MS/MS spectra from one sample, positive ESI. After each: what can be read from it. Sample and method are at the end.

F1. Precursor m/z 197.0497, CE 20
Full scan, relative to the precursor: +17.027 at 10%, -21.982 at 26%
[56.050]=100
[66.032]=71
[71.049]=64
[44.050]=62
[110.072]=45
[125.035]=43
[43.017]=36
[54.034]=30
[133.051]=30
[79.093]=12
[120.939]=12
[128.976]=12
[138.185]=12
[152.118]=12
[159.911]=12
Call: Low-mass fragments fit 56.050 C3H6N+, 54.034 C3H4N+, 44.050 C2H6N+. Ranked ion formulas (unconfirmed): C7H9N4OS+ (score 0.16, explains 68%). tR 88 s.

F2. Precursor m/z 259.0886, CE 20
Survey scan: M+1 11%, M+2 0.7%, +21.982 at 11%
[81.044]=100 (C4H5N2+)
[127.049]=91 (C5H7N2O2+)
[57.033]=29 (C3H5O+)
[55.017]=21 (C3H3O+)
[54.032]=19 (C3H4N+)
[59.048]=13 (C3H7O+)
[58.036]=11
[128.051]=11
[71.011]=11 (C3H3O2+)
[84.044]=10 (C4H6NO+)
[243.094]=10
[70.064]=9 (C4H8N+)
[130.084]=8 (C6H12NO2+)
[45.033]=8 (C2H5O+)
[129.101]=8 (C6H13N2O+)
[41.038]=8 (C3H5+)
[84.081]=8 (C5H10N+)
[242.136]=7
[95.061]=6 (C5H7N2+)
[183.070]=6
[73.027]=5 (C3H5O2+)
[61.029]=5 (C2H5O2+)
[55.053]=5 (C4H7+)
[136.921]=5
[120.082]=4 (C8H10N+)
[196.067]=4
[184.070]=4
[56.048]=4 (C3H6N+)
Call: Likely formula C10H14N2O6 ([M+H]+, ion C10H15N2O6+). Class: Pyrimidine nucleosides. Confidence 0.87. tR 88 s.
Structure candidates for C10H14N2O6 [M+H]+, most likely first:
0.12 Imidazoleacetic acid riboside, O=C(O)Cc1cn(C2OC(CO)C(O)C2O)cn1
0.03 O=C(O)Cc1cncn1C1OC(CO)C(O)C1O
0.85 not listed

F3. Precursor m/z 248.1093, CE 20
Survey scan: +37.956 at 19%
[56.049]=100 (C3H6N+)
[85.027]=87 (C4H5O2+)
[74.059]=73 (C3H8NO+)
[44.049]=71 (C2H6N+)
[57.033]=66 (C3H5O+)
[58.064]=45 (C3H8N+)
[84.044]=43 (C4H6NO+)
[41.038]=40 (C3H5+)
[83.047]=33 (C5H7O+)
[132.074]=30
[59.072]=29
[86.031]=26
[248.110]=26 (C10H18NO6+ precursor)
[70.064]=22 (C4H8N+)
[120.058]=22
[43.018]=21 (C2H3O+)
[158.091]=20
[201.117]=20
[144.102]=19 (C7H14NO2+)
[127.024]=18 (C2H7O6+)
[60.080]=18 (C3H10N+)
[70.029]=18 (C3H4NO+)
[56.024]=17
[159.073]=16
[42.033]=16 (C2H4N+)
[99.043]=16 (C5H7O2+)
[112.072]=16
[40.017]=15 (C2H2N+)
Call: [M+H]+ of C10H17NO6; a weak lead is Malonylcarnitine, C[N+](C)(C)CC(CC(=O)[O-])OC(=O)CC(=O)O or something close to it. A better scan would help confirm this. Confidence 0.62. tR 88 s.
Structure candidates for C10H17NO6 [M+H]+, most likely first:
0.31 Malonylcarnitine, C[N+](C)(C)CC(CC(=O)[O-])OC(=O)CC(=O)O
0.69 not listed

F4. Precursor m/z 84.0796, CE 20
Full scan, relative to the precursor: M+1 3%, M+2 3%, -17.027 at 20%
[56.049]=100 (C3H6N+ loss of C2H4)
[42.033]=87 (C2H4N+ loss of C3H6)
[68.048]=79 (C4H6N+ loss of CH4)
[55.053]=67 (C4H7+ loss of CH3N)
[69.057]=56
[69.034]=45
[78.023]=9
Call: Tentative composition C5H10N+. Confidence 0.87. tR 88 s.
Structure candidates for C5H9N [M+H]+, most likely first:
0.26 Pentanenitrile, CCCCC#N
0.06 1,2,3,6-Tetrahydropyridine, C1=CCNCC1
0.04 1-Piperideine, C1=NCCCC1
0.04 Tetrahydropyridine, C1=CNCCC1
0.04 1,4-dimethyl-2H-azete, CC1=CCN1C
0.56 not listed

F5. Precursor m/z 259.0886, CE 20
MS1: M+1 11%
[81.044]=100 (C4H5N2+)
[127.048]=66 (C5H7N2O2+)
[55.017]=21 (C3H3O+)
[43.017]=15 (C2H3O+)
[84.080]=11 (C5H10N+)
[54.033]=11 (C3H4N+)
[71.011]=9 (C3H3O2+)
[68.049]=7 (C4H6N+)
[57.032]=7 (C3H5O+)
[185.051]=7
[69.032]=6 (C4H5O+)
[41.038]=6 (C3H5+)
[132.065]=6 (C5H10NO3+)
[147.109]=4
[45.034]=4 (C2H5O+)
[61.028]=4 (C2H5O2+)
[40.961]=4
[58.065]=4
[115.046]=4
[155.080]=3
[44.048]=3
[124.998]=3
[240.130]=3
[59.054]=3
[73.028]=3
[82.047]=3
[70.064]=3
Call: Likely formula C10H14N2O6 ([M+H]+, ion C10H15N2O6+). Class: Pyrimidine nucleosides. Confidence 0.88. tR 89 s.
Structure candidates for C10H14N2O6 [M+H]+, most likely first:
0.12 Imidazoleacetic acid riboside, O=C(O)Cc1cn(C2OC(CO)C(O)C2O)cn1
0.03 O=C(O)Cc1cncn1C1OC(CO)C(O)C1O
0.85 not listed

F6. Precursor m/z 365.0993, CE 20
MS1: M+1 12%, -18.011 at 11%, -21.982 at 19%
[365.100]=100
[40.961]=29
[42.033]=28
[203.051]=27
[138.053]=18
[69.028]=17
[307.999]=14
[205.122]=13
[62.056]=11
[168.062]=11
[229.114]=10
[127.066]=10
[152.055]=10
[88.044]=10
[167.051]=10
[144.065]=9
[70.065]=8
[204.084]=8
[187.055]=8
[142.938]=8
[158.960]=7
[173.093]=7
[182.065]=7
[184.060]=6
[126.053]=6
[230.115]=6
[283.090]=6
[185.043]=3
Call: Precursor loses C6H10O5 to 203.051. Low-mass fragments fit 70.065 C4H8N+, 42.033 C2H4N+. tR 89 s.

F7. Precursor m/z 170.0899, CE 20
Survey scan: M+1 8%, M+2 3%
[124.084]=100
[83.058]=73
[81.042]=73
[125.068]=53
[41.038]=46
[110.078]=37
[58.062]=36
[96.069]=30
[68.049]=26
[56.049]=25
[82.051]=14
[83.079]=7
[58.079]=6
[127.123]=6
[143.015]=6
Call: Tentative composition C7H12N3O2+. tR 89 s.

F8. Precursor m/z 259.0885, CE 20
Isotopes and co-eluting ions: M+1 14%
[127.048]=100 (C5H7N2O2+)
[81.044]=73 (C4H5N2+)
[57.032]=17 (C3H5O+)
[54.033]=12 (C3H4N+)
[55.016]=8 (C3H3O+)
[85.028]=8 (C4H5O2+)
[84.044]=7 (C4H6NO+)
[73.028]=5 (C3H5O2+)
[86.061]=5 (C4H8NO+)
[41.039]=5 (C3H5+)
[132.065]=5 (C5H10NO3+)
[109.037]=5
[103.038]=5 (C4H7O3+)
[56.047]=4
[45.034]=3
Call: Likely formula C10H14N2O6 ([M+H]+, ion C10H15N2O6+). Class: Pyrimidine nucleosides. Confidence 0.89. tR 89 s.
Structure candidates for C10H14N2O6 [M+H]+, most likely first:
0.12 Imidazoleacetic acid riboside, O=C(O)Cc1cn(C2OC(CO)C(O)C2O)cn1
0.03 O=C(O)Cc1cncn1C1OC(CO)C(O)C1O
0.85 not listed

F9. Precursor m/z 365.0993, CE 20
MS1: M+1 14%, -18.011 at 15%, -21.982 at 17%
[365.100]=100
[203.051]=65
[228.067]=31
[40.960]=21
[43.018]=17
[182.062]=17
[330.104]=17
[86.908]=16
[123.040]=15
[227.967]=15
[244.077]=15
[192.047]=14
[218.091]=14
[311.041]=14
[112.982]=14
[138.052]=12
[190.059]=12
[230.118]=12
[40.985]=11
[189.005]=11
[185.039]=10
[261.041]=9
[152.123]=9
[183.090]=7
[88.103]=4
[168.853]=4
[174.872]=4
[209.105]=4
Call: Precursor loses C6H12O6 to 185.039. Low-mass fragments fit 43.018 C2H3O+. tR 89 s.

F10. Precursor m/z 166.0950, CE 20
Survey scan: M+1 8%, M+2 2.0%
[56.048]=100 (C3H6N+)
[52.018]=72 (C3H2N+)
[43.016]=66
[69.069]=61 (C5H9+ loss of C3H3N3O)
[42.033]=53 (C2H4N+)
[83.059]=53 (C4H7N2+ loss of C4H5NO)
[148.085]=51 (C8H10N3+ loss of H2O)
[69.032]=46 (C4H5O+ loss of C4H7N3)
[54.013]=10
[161.082]=10
Call: Tentative composition C8H12N3O+. A better scan would help confirm this. Confidence 0.83. tR 89 s.

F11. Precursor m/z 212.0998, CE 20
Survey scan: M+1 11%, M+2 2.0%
[124.085]=100 (C6H10N3+ loss of C3H4O3)
[170.090]=25 (C7H12N3O2+ loss of C2H2O)
[109.075]=16 (C6H9N2+)
[125.088]=14
[56.049]=11 (C3H6N+)
[166.095]=10 (C8H12N3O+ loss of CH2O2)
[83.059]=7 (C4H7N2+)
[43.018]=7 (C2H3O+)
[97.077]=7 (C5H9N2+)
[67.040]=6
[68.050]=5 (C4H6N+)
[80.049]=5 (C5H6N+)
[96.067]=5
[212.099]=5
[42.034]=4 (C2H4N+)
[126.100]=4 (C6H12N3+ loss of C3H2O3)
[135.053]=4 (C7H7N2O+ loss of C2H7NO2)
[194.091]=4
[45.033]=3
[58.994]=3
[83.074]=3
[148.086]=3
Call: [M+H]+ of C9H13N3O3; best candidate, uncertain: N-Acetyl-1-methyl-histidine, CC(=O)NC(Cc1cn(C)cn1)C(=O)O. Class: Carboxylic acids and derivatives. Confidence 0.50. tR 90 s.
Structure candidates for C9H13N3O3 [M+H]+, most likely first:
0.50 N-Acetyl-1-methyl-histidine, CC(=O)NC(Cc1cn(C)cn1)C(=O)O
0.05 N-Acetyl-3-methylhistidine, CC(=O)NC(Cc1cncn1C)C(=O)O
0.45 not listed

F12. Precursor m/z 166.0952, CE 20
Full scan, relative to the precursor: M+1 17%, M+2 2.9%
[56.048]=100 (C3H6N+)
[57.058]=58
[53.001]=53 (C3HO+)
[68.049]=40 (C4H6N+ loss of C4H6N2O)
[124.083]=36
[47.903]=10
Call: Tentative composition C8H12N3O+. A better scan would help confirm this. Confidence 0.84. tR 90 s.

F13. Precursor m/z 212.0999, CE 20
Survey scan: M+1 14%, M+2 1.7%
[124.085]=100 (C6H10N3+ loss of C3H4O3)
[170.091]=23 (C7H12N3O2+ loss of C2H2O)
[109.074]=19 (C6H9N2+)
[43.017]=17 (C2H3O+)
[166.096]=15 (C8H12N3O+ loss of CH2O2)
[56.049]=13 (C3H6N+)
[68.049]=10 (C4H6N+)
[212.101]=7 (C9H14N3O3+ precursor)
[81.043]=6 (C4H5N2+)
[171.094]=6
[83.059]=5 (C4H7N2+)
[125.089]=5
[41.038]=4
Call: [M+H]+ of C9H13N3O3; best candidate, uncertain: N-Acetyl-1-methyl-histidine, CC(=O)NC(Cc1cn(C)cn1)C(=O)O. Class: Carboxylic acids and derivatives. Confidence 0.51. tR 90 s.
Structure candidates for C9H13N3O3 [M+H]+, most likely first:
0.51 N-Acetyl-1-methyl-histidine, CC(=O)NC(Cc1cn(C)cn1)C(=O)O
0.05 N-Acetyl-3-methylhistidine, CC(=O)NC(Cc1cncn1C)C(=O)O
0.44 not listed

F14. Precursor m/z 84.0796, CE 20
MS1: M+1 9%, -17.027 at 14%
[56.049]=100 (C3H6N+ loss of C2H4)
[42.033]=54 (C2H4N+ loss of C3H6)
[55.053]=32 (C4H7+ loss of CH3N)
[57.052]=29
[54.035]=25 (C3H4N+ loss of C2H6)
[42.984]=22
[55.028]=21
[65.036]=20
[84.081]=19 (C5H10N+ precursor)
[44.979]=16
[43.049]=15
[67.034]=15
[73.073]=4
[77.890]=4
Call: Tentative composition C5H10N+. Confidence 0.79. tR 90 s.
Structure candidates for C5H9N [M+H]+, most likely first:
0.22 Pentanenitrile, CCCCC#N
0.08 2-Methylbutyronitrile, CCC(C)C#N
0.08 1,2,3,6-Tetrahydropyridine, C1=CCNCC1
0.62 not listed

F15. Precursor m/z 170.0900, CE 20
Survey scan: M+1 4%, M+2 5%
[43.017]=100 (C2H3O+)
[54.033]=89 (C3H4N+)
[82.064]=76 (C5H8N+ loss of C2H4N2O2)
[55.040]=74
[41.025]=72
[65.036]=71
[67.040]=68
[107.059]=56 (C6H7N2+ loss of CH5NO2)
[42.032]=46 (C2H4N+)
[98.032]=43 (C3H4N3O+ loss of C4H8O)
[124.086]=43 (C6H10N3+ loss of CH2O2)
[72.043]=36 (C3H6NO+ loss of C4H6N2O)
[94.054]=12
[120.948]=12
Call: Likely formula C7H11N3O2 ([M+H]+, ion C7H12N3O2+). A better scan would help confirm this. Confidence 0.75. tR 91 s.
Structure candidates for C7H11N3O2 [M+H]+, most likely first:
0.22 1-Methyl-L-histidine, Cn1cnc(CC(N)C(=O)O)c1
0.08 aminozooanemonin, Cn1cc(CC(=O)[O-])[n+](C)c1N
0.05 3-methylhistidine, Cn1cncc1CC(N)C(=O)O
0.65 not listed

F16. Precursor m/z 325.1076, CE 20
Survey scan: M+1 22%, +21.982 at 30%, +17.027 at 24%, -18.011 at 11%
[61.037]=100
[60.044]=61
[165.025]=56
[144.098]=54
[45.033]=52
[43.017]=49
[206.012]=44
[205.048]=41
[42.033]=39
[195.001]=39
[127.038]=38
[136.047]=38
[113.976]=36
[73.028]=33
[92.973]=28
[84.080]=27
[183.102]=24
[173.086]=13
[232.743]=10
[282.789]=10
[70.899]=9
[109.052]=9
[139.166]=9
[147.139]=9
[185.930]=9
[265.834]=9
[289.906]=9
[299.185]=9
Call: Low-mass fragments fit 147.139 C8H19O2+, 84.080 C5H10N+, 73.028 C3H5O2+, 60.044 C2H6NO+, 45.033 C2H5O+, 43.017 C2H3O+, 42.033 C2H4N+. tR 91 s.

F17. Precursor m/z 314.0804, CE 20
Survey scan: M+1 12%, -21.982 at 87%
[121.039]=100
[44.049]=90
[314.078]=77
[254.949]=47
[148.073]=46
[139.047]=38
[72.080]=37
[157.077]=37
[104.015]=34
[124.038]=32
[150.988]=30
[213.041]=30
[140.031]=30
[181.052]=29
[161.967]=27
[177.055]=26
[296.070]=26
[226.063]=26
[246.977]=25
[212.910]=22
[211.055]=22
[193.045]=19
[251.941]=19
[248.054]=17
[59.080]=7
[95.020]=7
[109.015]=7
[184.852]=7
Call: Precursor loses H2O to 296.070. Low-mass fragments fit 72.080 C4H10N+, 44.049 C2H6N+. tR 91 s.

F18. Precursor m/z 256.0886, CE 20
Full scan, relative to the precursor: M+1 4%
[84.078]=100 (C5H10N+)
[68.047]=45 (C4H6N+)
[56.049]=41 (C3H6N+)
[69.043]=29 (C3H5N2+)
[110.071]=29 (C5H8N3+)
[122.974]=28
[74.004]=27
[55.018]=25 (C3H3O+)
[181.057]=25
[46.027]=25 (CH4NO+)
[55.051]=24
[131.086]=23
[256.089]=23 (C10H14N3O5+ precursor)
[129.103]=21
[192.073]=21
[65.037]=21 (C5H5+)
[44.020]=20
[213.122]=20
[59.081]=20
[130.050]=20 (C5H8NO3+)
[147.110]=20
[73.008]=19
[166.096]=19 (C8H12N3O+ loss of C2H2O4)
[238.089]=19
[41.037]=19 (C3H5+)
[84.043]=19 (C4H6NO+)
[129.052]=19
[177.015]=19
Call: Composition C10H14N3O5+; not identified further. A better scan would help confirm this. Confidence 0.90. tR 92 s.

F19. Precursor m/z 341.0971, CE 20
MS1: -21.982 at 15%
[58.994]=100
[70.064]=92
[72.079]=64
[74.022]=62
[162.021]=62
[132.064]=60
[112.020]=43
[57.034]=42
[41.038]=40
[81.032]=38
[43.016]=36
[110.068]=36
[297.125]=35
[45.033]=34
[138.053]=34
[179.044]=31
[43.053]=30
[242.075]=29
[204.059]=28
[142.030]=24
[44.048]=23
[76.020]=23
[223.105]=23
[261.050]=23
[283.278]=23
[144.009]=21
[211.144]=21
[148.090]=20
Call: Precursor loses C6H10O5 to 179.044. Low-mass fragments fit 132.064 C5H10NO3+, 74.022 C2H4NO2+, 72.079 C4H10N+, 70.064 C4H8N+, 57.034 C3H5O+, 45.033 C2H5O+, 44.048 C2H6N+, 43.053 C3H7+, 41.038 C3H5+. Ranked ion formulas (unconfirmed): C15H21N2O3S2+ (score 0.23, explains 91%). tR 92 s.

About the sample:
Sample origin: Homo sapiens
Acquired on: Bruker TIMS tof MS
Preparation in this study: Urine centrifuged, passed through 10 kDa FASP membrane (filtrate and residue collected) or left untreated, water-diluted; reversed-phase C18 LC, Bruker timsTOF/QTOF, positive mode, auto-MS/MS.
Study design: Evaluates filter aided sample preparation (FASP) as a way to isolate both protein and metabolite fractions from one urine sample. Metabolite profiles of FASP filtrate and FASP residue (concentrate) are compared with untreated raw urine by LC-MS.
This injection: material: urine; extract: untreated raw urine; factor: Metabolite peak Area; sample source: Urine
Study: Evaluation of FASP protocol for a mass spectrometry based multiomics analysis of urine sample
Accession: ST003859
